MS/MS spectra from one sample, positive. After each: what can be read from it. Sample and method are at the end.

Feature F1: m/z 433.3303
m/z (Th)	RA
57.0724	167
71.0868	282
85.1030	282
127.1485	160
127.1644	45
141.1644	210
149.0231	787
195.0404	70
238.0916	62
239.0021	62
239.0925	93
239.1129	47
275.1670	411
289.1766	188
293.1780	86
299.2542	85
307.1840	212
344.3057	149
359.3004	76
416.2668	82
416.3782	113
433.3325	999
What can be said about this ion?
Composition C27H45O4+; not identified further. A better scan would help confirm this. Retention 5.2 min.

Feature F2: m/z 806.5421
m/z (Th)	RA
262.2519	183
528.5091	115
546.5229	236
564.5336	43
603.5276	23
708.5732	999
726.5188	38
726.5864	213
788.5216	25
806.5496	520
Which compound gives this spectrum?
Composition C42H80NO11S+; not identified further. Retention 5.2 min.

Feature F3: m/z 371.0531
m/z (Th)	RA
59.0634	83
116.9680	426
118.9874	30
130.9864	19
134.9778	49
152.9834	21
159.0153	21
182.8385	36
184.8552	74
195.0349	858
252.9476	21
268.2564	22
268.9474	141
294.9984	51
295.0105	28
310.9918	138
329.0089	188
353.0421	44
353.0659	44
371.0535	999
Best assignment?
Likely metal adduct ion. (p = 0.78). Retention 5.2 min.

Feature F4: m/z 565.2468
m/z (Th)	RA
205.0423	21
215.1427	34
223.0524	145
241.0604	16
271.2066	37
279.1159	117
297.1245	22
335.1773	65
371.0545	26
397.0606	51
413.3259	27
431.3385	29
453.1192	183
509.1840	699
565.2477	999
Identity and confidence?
Best ion formula, uncertain: C29H43O7P2+. (p = 0.58). Retention 4.8 min.

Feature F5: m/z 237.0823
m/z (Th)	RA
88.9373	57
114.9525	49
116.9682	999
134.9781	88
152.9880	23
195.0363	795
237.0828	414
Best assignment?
Likely calcium adduct ion: CaC8H21O3S+. (p = 0.93). Retention 5.0 min.

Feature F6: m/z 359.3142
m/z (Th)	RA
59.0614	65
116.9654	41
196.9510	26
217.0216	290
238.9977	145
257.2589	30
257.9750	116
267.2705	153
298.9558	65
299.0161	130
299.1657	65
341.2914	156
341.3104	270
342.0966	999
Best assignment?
Composition C21H43O4+; not identified further. A better scan would help confirm this. Some main peaks are unassigned, so the spectrum may be mixed. Retention 5.2 min.

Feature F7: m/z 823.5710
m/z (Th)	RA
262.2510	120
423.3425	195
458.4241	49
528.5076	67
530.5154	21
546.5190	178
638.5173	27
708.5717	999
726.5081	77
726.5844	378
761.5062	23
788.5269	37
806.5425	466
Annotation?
A weak lead: SHexCer 36:2;O2, C42H79NO11S, [M+NH4]+. (p = 0.61). Retention 5.2 min.

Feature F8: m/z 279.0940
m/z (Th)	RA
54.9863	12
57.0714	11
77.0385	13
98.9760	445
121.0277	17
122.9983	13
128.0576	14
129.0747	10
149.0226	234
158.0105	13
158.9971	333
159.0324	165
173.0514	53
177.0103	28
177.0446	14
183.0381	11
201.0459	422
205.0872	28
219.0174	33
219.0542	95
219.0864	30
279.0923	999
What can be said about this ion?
Composition C18H16OP+; not identified further. Retention 5.1 min.

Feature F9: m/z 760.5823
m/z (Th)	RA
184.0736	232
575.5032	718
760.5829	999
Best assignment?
Likely the lipid PC 34:1 (C42H82NO8P, [M+H]+). (p = 0.82). Retention 5.2 min.

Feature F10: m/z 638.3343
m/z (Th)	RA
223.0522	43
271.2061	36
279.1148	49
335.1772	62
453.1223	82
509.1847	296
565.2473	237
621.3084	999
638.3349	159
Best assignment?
Precursor loses NH3 to 621.3084. Assigned ions: 621.3084 C33H51O7P2+, 509.1847 C25H35O7P2+. Best ion formula, uncertain: C33H54NO7P2+. (p = 0.59). Retention 4.9 min.
Structure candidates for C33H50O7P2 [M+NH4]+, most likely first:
  CC(C)(C)c1ccc(OP2OCC3(CO2)COP(=O)(Oc2ccc(C(C)(C)C)cc2C(C)(C)C)OC3)c(C(C)(C)C)c1 (0.39)
  other (0.61)

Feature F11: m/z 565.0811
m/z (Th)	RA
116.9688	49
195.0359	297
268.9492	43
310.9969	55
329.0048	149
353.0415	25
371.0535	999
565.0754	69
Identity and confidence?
Ranked ion formulas (unconfirmed): C16H27N2O16P2+, score 0.22. Retention 5.1 min.

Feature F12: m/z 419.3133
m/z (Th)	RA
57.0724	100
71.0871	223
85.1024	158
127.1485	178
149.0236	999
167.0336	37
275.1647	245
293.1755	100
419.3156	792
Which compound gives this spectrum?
[M+H]+ of C26H42O4; probably Diisononyl phthalate, CC(C)CCCCCCOC(=O)c1ccccc1C(=O)OCCCCCCC(C)C or a near isomer. Likely class: Benzene and substituted derivatives. (p = 0.76). Retention 5.0 min.
Structure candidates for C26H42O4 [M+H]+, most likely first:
  Diisononyl phthalate, CC(C)CCCCCCOC(=O)c1ccccc1C(=O)OCCCCCCC(C)C (0.76)
  Bis(3,5,5-trimethylhexyl) phthalate, CC(CCOC(=O)c1ccccc1C(=O)OCCC(C)CC(C)(C)C)CC(C)(C)C (0.08)
  other (0.16)

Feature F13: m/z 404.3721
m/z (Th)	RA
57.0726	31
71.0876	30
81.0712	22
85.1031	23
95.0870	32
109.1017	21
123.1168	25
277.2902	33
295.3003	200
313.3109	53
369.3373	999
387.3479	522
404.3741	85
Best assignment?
Precursor loses NH3 to 387.3479, H2O + NH3 to 369.3373. A weak lead: MG 20:0, C23H46O4, [M+NH4]+. (p = 0.52). Retention 4.8 min.

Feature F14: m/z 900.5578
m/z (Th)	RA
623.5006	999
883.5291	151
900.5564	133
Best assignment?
C47H83NO13P+; most likely C47H79O13P as [M+NH4]+. No structure assigned. Likely class: Glycerophospholipids. (p = 0.90). Retention 5.1 min.

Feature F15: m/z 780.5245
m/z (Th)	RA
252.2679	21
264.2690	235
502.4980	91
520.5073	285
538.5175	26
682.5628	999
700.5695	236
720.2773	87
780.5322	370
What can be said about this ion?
[M+H]+ of C40H77NO11S; a weak lead is CCCCCCCCCCCCCC=CC(O)C(COC1OC(CO)C(O)C(O)C1OS(=O)(=O)O)NC(=O)CCCCCCCCCCCCCCC or something close to it. Likely class: Sphingolipids. (p = 0.53). Retention 5.0 min.

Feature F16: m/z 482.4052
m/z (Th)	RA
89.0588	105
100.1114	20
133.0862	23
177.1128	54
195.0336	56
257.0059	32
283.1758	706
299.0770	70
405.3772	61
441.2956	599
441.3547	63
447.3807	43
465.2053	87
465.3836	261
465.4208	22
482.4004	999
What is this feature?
Precursor loses NH3 to 465.3836. Low-mass fragments fit 89.0588 C4H9O2+. Retention 5.1 min.

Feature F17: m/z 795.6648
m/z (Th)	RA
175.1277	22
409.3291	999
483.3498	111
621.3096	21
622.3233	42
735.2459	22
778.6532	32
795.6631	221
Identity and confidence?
Best ion formula, uncertain: C46H92NaO8+. (p = 0.65). Retention 4.8 min.

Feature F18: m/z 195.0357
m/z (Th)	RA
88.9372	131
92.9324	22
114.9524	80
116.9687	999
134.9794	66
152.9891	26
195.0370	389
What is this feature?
Likely inorganic or metal-containing ion. (p = 0.80). Retention 5.3 min.

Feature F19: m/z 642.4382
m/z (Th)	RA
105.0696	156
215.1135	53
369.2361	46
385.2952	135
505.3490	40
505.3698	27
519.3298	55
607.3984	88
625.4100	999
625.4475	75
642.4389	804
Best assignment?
Assigned ions: 625.4100 C38H57O7+, 607.3984 C38H55O6+, 519.3298 C30H47O7+, 385.2952 C22H41O5+, 105.0696 C8H9+. Best ion formula, uncertain: C38H60NO7+. (p = 0.51). Retention 5.1 min.
Structure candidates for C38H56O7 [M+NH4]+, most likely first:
  CCCCCCCCCCCCCCCC(=O)OCC(O)C1OC(c2ccc(C)cc2)OC2COC(c3ccc(C)cc3)OC21 (in silico) (0.10)
  other (0.90)

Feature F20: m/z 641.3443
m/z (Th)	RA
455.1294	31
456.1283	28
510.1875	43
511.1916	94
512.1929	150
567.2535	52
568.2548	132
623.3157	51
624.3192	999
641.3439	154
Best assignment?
Precursor loses NH3 to 624.3192. Ranked ion formulas (unconfirmed): C35H49N2O9+, score 0.10. Retention 4.8 min.

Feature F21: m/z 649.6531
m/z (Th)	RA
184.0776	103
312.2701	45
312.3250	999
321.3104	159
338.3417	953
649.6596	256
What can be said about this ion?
Best ion formula, uncertain: C42H85N2O2+. (p = 0.62). Retention 4.6 min.

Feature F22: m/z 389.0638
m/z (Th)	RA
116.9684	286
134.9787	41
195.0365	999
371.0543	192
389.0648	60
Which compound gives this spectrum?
Possibly a dimer of the ion at 195.0365. Precursor loses H2O to 371.0543. Retention 5.1 min.

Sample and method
Species: Mus musculus
Study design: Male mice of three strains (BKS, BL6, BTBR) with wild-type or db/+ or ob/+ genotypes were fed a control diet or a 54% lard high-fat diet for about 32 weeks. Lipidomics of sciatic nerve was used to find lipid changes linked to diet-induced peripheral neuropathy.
Sample metadata: genotype: db/+ heterozygote; time: 36 weeks of age; method: QTOF positive mode; material: sciatic nerve; treatment: high-fat diet (54% kcal lard); strain: BL6 (C57BL/6J)
Title: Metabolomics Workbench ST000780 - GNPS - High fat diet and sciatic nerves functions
